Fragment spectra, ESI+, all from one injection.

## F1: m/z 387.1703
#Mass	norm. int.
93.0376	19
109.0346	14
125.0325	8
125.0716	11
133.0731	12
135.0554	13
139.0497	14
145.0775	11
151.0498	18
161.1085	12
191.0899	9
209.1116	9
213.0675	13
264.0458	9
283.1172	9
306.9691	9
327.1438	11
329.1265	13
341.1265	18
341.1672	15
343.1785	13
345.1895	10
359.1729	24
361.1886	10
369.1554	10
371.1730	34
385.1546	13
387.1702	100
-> By mass alone: 151.0498 C7H7N2O2+, 139.0497 C6H7N2O2+. It comes off at 1.0 min.

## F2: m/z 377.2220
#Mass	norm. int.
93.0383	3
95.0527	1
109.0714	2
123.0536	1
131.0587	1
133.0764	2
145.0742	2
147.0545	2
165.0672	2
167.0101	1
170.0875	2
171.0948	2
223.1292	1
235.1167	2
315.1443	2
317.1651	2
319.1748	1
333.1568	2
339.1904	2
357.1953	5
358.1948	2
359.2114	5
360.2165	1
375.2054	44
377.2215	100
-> Neutral losses: H2O to 359.2114. Ranked ion formulas (unconfirmed): C24H29N2O2+ 0.55. If right, neutral C24H28N2O2, [M+H]+. Under C24H29N2O2+: fragments: 359.2114 C24H27N2O+, 317.1651 C21H21N2O+, 133.0764 C8H9N2+. It comes off at 0.8 min.

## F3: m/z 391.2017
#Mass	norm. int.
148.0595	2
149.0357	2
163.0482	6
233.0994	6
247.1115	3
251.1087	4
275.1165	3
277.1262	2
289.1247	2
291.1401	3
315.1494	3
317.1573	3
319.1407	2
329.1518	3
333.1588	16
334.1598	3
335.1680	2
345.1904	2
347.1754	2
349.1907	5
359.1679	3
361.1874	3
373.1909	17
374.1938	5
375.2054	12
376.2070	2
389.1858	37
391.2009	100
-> Tentative composition C24H27N2O3+. This scan alone may not settle the call. It comes off at 0.8 min.

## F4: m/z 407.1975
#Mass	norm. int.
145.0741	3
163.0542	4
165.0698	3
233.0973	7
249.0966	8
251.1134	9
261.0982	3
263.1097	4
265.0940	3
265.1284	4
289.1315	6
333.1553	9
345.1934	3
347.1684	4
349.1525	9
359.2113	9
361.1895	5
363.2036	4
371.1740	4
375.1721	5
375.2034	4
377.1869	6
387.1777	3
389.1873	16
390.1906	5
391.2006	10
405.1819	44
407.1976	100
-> Tentative composition C24H27N2O4+. It comes off at 0.7 min.

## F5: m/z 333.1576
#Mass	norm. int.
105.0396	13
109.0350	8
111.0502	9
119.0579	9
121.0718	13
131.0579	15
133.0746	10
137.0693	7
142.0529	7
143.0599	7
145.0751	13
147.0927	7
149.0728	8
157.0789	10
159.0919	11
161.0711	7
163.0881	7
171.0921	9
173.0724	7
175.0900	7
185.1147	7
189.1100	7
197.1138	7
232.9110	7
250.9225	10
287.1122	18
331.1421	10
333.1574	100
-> By mass alone: 171.0921 C11H11N2+, 143.0599 C9H7N2+. It comes off at 0.8 min.

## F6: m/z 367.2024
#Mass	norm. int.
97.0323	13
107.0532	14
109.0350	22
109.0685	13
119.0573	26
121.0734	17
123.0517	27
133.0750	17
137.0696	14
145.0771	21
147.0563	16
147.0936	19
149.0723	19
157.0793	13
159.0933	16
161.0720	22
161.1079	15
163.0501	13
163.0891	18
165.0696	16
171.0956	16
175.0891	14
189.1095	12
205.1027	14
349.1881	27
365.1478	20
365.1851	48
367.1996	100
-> C22H27N2O3+; most likely C22H26N2O3 as [M+H]+. No structure assigned. It comes off at 0.7 min.

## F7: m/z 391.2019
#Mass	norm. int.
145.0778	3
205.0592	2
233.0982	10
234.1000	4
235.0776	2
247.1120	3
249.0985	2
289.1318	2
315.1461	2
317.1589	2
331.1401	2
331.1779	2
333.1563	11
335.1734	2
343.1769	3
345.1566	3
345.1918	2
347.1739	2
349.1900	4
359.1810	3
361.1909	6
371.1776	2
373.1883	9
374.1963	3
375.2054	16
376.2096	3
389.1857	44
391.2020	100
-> Tentative composition C24H27N2O3+. This scan alone may not settle the call. It comes off at 0.8 min.

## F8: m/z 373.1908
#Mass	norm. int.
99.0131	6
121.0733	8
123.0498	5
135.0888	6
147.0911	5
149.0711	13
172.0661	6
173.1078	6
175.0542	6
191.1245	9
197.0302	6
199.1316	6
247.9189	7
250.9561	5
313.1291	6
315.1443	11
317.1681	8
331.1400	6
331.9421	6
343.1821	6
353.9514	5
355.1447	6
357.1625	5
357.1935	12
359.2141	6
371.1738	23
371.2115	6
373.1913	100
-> By mass alone: 173.1078 C11H13N2+, 147.0911 C9H11N2+. It comes off at 0.9 min.

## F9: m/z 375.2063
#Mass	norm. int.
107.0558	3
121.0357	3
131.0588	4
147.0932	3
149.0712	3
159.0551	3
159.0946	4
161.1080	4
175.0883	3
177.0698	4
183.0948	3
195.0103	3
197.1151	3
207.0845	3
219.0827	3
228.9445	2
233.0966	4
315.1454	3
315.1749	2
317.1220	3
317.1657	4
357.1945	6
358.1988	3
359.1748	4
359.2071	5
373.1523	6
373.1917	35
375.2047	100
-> Tentative composition C24H27N2O2+. This scan alone may not settle the call. It comes off at 0.9 min.

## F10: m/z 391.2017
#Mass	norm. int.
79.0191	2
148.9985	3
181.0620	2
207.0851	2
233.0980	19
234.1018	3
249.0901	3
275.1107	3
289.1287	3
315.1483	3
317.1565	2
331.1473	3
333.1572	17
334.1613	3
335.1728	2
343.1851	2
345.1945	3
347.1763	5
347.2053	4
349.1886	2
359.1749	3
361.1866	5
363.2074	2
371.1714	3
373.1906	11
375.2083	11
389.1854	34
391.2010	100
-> Tentative composition C24H27N2O3+. This scan alone may not settle the call. It comes off at 0.8 min.

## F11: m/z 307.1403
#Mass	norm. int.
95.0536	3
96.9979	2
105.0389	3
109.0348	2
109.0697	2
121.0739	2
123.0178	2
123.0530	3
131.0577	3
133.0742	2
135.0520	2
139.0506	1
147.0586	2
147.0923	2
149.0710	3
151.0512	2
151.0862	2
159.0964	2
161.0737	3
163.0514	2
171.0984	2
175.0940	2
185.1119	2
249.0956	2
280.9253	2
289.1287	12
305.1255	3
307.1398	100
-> Neutral losses: H2O to 289.1287. By mass alone: 151.0862 C8H11N2O+, 139.0506 C6H7N2O2+. Ranked ion formulas (unconfirmed): C14H19N4O4+ 0.30. It comes off at 0.7 min.

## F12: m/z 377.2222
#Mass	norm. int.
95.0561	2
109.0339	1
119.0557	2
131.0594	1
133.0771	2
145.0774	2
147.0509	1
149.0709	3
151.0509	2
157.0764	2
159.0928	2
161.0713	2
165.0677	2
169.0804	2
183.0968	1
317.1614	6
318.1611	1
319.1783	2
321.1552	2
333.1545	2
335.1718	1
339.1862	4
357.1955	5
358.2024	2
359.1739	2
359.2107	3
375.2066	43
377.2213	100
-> Ranked ion formulas (unconfirmed): C24H29N2O2+ 0.49. It comes off at 0.7 min.

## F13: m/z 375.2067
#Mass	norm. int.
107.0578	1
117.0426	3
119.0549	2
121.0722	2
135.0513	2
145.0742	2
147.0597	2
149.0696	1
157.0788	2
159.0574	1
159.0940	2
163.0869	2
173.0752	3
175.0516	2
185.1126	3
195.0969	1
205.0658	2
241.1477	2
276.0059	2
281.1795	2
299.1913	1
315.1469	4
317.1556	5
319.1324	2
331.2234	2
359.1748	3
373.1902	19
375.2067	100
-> Tentative composition C24H27N2O2+. This scan alone may not settle the call. It comes off at 0.9 min.

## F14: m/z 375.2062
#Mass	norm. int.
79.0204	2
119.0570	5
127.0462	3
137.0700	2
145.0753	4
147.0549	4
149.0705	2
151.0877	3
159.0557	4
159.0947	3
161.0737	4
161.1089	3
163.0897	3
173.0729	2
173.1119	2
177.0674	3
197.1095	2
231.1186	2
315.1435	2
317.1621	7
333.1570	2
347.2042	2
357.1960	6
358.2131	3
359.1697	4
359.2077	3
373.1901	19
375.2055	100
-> Tentative composition C24H27N2O2+. This scan alone may not settle the call. It comes off at 0.7 min.

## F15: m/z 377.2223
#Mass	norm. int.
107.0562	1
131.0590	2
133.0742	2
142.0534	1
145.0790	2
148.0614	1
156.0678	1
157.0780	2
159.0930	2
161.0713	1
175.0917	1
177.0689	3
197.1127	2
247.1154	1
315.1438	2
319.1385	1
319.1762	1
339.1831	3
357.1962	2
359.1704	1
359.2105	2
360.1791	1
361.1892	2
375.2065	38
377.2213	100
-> Ranked ion formulas (unconfirmed): C16H33N4O4S+ 0.74. If right, neutral C16H32N4O4S, [M+H]+. Under C16H33N4O4S+: peaks explained: 361.1892 C15H29N4O4S+, 359.2105 C16H31N4O3S+, 177.0689 C6H13N2O2S+, 145.0790 C6H13N2S+. It comes off at 0.8 min.

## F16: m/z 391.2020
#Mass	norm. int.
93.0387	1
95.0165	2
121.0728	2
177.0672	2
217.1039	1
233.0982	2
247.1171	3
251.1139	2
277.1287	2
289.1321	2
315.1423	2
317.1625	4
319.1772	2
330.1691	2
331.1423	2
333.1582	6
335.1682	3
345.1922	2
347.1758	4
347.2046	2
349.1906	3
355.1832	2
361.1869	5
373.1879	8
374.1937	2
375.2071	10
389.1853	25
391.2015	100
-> Tentative composition C24H27N2O3+. This scan alone may not settle the call. It comes off at 0.7 min.

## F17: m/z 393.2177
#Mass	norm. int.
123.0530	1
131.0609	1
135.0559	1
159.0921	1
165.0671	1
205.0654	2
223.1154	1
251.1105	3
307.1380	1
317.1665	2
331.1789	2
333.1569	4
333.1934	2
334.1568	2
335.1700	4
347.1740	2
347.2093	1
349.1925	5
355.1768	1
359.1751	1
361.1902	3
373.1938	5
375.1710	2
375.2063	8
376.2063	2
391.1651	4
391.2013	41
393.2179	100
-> Neutral losses: H2O to 375.2063. Ranked ion formulas (unconfirmed): C16H33N4O5S+ 0.28; C21H35ClNaO3+ 0.12. It comes off at 0.6 min.

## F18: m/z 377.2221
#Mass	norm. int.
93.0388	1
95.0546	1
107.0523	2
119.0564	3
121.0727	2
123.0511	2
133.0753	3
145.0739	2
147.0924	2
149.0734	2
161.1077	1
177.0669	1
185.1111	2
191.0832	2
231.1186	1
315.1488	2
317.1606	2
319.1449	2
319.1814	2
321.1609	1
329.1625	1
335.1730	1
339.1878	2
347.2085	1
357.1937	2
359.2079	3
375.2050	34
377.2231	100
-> Ranked ion formulas (unconfirmed): C16H33N4O4S+ 0.10. It comes off at 0.9 min.

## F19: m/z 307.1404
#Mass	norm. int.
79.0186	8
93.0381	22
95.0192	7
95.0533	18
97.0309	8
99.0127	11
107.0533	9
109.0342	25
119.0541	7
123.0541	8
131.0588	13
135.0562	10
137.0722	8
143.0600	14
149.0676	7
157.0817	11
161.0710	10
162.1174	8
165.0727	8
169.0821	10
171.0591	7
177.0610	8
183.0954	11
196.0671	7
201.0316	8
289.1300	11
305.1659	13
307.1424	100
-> Neutral losses: H2O to 289.1300. By mass alone: 143.0600 C9H7N2+. It comes off at 0.7 min.

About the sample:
Mass spectrometer: maXis
Study design: Crude extracts of Sarcophyton soft corals collected around Palau were profiled by LC-MS/MS to explore cembranoid diterpene chemistry. Samples cover two species and genetic clades from several reef sites, alongside reference cembranoid standards and blanks.
Sample: extract: dichloromethane-methanol (1:1); method: C18 reverse phase, ESI positive, maXis; material: cembrane diterpene reference compounds; run type: standard
Project: Sarcophyton coral samples from Palau
MassIVE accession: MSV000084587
